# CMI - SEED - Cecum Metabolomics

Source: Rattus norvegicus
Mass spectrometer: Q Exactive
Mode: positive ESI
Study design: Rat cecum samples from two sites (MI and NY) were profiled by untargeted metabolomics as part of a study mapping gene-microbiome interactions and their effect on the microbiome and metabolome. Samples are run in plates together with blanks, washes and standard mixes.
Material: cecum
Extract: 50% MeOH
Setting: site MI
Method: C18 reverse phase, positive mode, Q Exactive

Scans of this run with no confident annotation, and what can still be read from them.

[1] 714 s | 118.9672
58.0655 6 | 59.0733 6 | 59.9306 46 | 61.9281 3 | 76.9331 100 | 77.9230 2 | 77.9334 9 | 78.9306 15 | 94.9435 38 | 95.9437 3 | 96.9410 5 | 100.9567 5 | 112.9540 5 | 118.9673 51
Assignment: Reads as inorganic or metal-containing ion. (p = 0.80)

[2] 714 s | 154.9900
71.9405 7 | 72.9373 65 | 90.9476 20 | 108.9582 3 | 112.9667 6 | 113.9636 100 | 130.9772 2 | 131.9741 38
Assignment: Reads as inorganic or metal-containing ion. (p = 0.80)

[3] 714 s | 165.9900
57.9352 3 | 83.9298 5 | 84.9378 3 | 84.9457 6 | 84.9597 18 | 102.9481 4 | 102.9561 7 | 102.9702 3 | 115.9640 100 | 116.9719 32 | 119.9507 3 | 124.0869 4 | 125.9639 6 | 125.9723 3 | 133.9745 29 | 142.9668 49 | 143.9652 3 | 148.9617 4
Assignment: Reads as inorganic or metal-containing ion. (p = 0.80)

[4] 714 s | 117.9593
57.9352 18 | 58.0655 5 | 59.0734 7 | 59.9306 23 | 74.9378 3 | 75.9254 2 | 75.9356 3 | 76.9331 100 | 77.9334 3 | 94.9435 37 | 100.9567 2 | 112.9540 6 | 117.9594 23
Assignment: Reads as inorganic or metal-containing ion. (p = 0.80)

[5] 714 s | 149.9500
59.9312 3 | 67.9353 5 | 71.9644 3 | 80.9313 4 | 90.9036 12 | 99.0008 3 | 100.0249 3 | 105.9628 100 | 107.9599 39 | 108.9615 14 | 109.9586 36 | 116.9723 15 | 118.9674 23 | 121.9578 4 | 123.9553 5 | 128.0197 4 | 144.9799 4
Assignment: Reads as inorganic or metal-containing ion. (p = 0.80)

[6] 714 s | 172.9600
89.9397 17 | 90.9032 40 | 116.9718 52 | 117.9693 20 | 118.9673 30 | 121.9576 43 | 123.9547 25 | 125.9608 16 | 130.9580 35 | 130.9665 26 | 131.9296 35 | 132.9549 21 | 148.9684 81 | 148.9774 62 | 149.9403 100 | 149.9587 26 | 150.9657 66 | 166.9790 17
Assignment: Reads as inorganic or metal-containing ion. (p = 0.80)

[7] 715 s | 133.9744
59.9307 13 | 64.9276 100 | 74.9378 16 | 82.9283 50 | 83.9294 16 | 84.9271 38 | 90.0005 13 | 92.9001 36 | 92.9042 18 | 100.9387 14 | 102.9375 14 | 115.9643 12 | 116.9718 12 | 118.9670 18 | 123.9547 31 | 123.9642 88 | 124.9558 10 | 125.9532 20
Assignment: Reads as inorganic or metal-containing ion. (p = 0.80)

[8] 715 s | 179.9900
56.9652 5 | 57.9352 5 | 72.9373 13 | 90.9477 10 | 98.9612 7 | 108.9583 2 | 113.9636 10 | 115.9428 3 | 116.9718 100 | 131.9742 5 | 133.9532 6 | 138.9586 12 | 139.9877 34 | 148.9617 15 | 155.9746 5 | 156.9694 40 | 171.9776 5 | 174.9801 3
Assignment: Reads as inorganic or metal-containing ion. (p = 0.80)

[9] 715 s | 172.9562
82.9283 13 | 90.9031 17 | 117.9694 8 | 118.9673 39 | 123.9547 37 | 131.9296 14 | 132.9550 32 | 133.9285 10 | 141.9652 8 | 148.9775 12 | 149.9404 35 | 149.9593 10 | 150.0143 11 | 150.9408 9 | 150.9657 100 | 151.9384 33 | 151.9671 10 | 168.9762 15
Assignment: Reads as inorganic or metal-containing ion. (p = 0.80)

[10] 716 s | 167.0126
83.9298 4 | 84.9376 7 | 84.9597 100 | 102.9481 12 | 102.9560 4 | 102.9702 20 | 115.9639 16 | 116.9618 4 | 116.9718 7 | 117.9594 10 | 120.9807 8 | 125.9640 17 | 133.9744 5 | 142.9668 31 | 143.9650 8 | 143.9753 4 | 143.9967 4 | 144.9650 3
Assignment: Reads as inorganic or metal-containing ion. (p = 0.80)

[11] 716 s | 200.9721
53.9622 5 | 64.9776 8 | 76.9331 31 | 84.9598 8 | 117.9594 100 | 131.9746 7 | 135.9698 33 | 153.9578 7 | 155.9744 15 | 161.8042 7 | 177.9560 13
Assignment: Reads as inorganic or metal-containing ion. (p = 0.80)

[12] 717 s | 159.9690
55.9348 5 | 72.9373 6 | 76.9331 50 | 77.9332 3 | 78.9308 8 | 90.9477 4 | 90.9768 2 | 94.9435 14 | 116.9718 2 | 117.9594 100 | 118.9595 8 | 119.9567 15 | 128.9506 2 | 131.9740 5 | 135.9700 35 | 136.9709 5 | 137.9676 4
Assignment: Reads as inorganic or metal-containing ion. (p = 0.80)

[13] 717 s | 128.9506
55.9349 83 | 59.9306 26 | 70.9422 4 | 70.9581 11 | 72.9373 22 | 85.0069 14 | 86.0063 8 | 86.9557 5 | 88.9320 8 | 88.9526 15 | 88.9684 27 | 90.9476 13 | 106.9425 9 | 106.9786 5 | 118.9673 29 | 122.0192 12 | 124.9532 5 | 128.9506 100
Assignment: Reads as inorganic or metal-containing ion. (p = 0.80)

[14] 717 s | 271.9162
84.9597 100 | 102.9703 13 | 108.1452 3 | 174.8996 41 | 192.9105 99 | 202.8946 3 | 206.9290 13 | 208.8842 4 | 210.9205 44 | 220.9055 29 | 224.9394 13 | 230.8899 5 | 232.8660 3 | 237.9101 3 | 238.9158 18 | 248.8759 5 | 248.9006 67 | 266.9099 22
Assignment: Reads as inorganic or metal-containing ion. (p = 0.80)

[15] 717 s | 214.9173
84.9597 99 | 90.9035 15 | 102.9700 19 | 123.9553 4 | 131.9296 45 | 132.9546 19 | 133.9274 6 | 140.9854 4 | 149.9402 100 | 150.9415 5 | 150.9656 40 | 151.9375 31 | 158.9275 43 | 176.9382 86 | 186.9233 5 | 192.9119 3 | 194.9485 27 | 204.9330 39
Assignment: Reads as inorganic or metal-containing ion. (p = 0.80)
